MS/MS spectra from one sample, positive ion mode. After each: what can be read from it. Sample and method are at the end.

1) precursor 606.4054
103.0762 (46, C5H11O2+), 104.0781 (10), 133.0855 (39, C6H13O3+), 147.1023 (32, C7H15O3+), 177.1121 (11, C8H17O4+), 219.0766 (100), 220.0786 (19), 237.0875 (13), 415.2504 (16, C18H39O10+), 589.2913 (22)
Result: The ion is C27H60NO13+. This scan alone may not settle the call. (p = 0.93). Retention 4.3 min.

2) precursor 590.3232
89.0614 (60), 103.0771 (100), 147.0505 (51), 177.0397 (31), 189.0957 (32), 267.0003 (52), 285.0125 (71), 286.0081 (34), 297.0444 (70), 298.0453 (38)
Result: By mass alone: 103.0771 C5H11O2+, 89.0614 C4H9O2+. Formula: undetermined. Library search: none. Retention 7.3 min.

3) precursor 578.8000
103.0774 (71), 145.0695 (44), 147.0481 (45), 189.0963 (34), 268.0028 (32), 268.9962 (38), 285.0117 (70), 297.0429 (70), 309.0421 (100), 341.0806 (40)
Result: By mass alone: 103.0774 C5H11O2+. Formula: undetermined. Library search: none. Retention 7.2 min.

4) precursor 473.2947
89.0605 (37, C4H9O2+), 103.0755 (100, C5H11O2+), 104.0814 (10), 133.0872 (23, C6H13O3+), 147.1121 (11), 189.1208 (8), 212.1301 (10), 254.1099 (10), 374.3414 (8), 374.7954 (9)
Result: Ion C21H45O11+, likely [M+H]+ of C21H44O11; structure open. (p = 0.72). Retention 3.4 min.
Structure candidates for C21H44O11 [M+H]+, most likely first: COCCOCCOCCOCCOCCOCCOCCOCCOCCOCCO (38%); OCCCOCCOCCOCCOCCOCCOCCOCCOCCOCCO (in silico) (7%); other (55%)

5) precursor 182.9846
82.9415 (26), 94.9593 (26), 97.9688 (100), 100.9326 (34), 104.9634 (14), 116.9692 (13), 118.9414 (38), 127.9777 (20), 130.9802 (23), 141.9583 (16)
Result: Formula: undetermined. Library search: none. Retention 0.5 min.

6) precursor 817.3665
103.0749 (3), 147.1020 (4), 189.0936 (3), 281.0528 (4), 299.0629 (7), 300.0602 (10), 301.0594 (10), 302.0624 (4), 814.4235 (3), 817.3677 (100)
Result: Formula: undetermined. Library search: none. Retention 8.0 min.

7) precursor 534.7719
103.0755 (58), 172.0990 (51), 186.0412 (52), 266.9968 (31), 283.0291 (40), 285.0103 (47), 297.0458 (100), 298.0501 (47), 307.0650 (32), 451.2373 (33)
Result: Formula: undetermined. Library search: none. Retention 7.4 min.

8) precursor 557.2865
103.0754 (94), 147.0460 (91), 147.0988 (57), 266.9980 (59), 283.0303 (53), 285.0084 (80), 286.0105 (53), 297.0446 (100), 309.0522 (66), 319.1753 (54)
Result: Formula: undetermined. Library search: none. Retention 7.4 min.

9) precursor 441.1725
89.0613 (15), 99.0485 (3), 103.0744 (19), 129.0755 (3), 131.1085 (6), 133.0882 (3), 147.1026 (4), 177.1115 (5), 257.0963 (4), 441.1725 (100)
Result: By mass alone: 131.1085 C7H15O2+, 89.0613 C4H9O2+. Formula: undetermined. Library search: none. Retention 4.2 min.

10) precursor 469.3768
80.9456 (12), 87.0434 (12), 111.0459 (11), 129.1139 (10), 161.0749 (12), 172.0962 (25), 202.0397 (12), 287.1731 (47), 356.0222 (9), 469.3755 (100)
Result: By mass alone: 111.0459 C6H7O2+, 87.0434 C4H7O2+. Formula: undetermined. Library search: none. Retention 8.6 min.

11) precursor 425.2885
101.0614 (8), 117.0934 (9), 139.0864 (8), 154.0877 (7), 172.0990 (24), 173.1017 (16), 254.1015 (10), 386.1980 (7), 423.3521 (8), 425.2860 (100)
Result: By mass alone: 101.0614 C5H9O2+. Formula: undetermined. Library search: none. Retention 10.5 min.

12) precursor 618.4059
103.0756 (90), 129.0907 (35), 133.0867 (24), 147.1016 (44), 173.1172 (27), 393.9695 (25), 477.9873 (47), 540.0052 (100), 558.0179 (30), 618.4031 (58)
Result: Ion C28H60NO13+, likely [M+NH4]+ of C28H56O13; structure open. Retention 4.3 min.

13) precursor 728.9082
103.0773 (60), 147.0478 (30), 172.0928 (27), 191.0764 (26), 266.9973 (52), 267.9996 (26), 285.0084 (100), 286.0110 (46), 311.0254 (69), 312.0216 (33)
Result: By mass alone: 103.0773 C5H11O2+. Formula: undetermined. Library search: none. Retention 6.8 min.

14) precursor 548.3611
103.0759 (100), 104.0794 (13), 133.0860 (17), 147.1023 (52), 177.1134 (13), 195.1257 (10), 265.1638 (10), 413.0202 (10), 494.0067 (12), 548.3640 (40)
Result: Tentative formulas, best first: C31H50NO7+, score 0.08. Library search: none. Retention 3.7 min.

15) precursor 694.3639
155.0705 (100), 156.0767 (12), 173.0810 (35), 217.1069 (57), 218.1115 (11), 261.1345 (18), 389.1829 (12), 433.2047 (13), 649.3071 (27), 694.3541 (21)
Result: Neutral losses: C2H7N to 649.3071. Tentative formulas, best first: C32H56NO15+, score 0.32. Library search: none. Retention 5.5 min.

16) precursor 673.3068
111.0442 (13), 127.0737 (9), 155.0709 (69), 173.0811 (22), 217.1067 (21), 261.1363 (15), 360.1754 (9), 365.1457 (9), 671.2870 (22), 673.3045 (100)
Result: Tentative formulas, best first: C32H49O15+, score 0.19. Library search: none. Retention 6.3 min.

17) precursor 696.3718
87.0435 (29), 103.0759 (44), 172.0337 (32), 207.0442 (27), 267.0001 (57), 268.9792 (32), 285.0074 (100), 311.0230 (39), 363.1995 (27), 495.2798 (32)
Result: By mass alone: 87.0435 C4H7O2+. Tentative formulas, best first: C39H54NO10+, score 0.15. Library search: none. Retention 6.9 min.

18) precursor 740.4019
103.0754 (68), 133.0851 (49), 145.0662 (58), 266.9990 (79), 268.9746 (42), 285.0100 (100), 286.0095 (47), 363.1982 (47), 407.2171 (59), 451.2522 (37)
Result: Tentative formulas, best first: C38H62NO11S+, score 0.14. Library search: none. Retention 6.8 min.

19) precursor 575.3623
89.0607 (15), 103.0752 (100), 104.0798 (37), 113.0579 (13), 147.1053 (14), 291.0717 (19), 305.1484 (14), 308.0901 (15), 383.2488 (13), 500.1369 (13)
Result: By mass alone: 89.0607 C4H9O2+. Formula: undetermined. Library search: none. Retention 3.8 min.

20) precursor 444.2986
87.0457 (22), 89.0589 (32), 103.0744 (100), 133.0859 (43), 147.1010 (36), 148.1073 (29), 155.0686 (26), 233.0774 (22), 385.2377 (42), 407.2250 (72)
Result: By mass alone: 89.0589 C4H9O2+, 87.0457 C4H7O2+. Formula: undetermined. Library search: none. Retention 4.5 min.

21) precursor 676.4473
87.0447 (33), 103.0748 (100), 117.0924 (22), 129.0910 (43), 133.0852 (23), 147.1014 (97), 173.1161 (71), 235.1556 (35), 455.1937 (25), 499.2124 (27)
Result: By mass alone: 87.0447 C4H7O2+. Formula: undetermined. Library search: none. Retention 4.8 min.

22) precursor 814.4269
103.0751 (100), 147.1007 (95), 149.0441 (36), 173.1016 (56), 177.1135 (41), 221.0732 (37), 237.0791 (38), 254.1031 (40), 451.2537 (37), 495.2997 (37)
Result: Formula: undetermined. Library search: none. Retention 9.6 min.

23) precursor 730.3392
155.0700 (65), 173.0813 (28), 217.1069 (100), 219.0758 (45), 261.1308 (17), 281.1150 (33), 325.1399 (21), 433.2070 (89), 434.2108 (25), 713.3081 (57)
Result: Tentative formulas, best first: C45H48NO8+, score 0.11; C38H52NO13+, score 0.09. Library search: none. Retention 5.4 min.

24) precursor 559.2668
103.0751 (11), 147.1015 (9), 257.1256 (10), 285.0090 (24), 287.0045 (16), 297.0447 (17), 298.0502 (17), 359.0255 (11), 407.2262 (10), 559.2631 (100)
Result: Tentative formulas, best first: C27H44O10P+, score 0.20. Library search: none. Retention 7.4 min.

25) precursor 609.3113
111.0432 (12, C6H7O2+), 155.0705 (100, C8H11O3+), 156.0760 (11), 173.0818 (48, C8H13O4+), 174.0842 (6), 217.1082 (43, C10H17O5+), 261.1317 (17, C12H21O6+), 389.1787 (13, C18H29O9+), 433.2049 (14, C20H33O10+), 477.2298 (10, C22H37O11+)
Result: Ion formula probably C28H49O14+. (p = 0.85). Retention 4.9 min.

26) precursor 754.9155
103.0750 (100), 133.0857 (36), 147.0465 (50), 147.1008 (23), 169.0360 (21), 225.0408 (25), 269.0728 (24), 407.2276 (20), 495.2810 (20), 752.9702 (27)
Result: Formula: undetermined. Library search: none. Retention 8.6 min.

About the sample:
MS platform: maXis
Method: C18 reversed phase, positive mode, LC-MS/MS, maXis Impact
Run type: blank
Title: Swab background analysis of catchall buccal swabs
Tags: Swab background
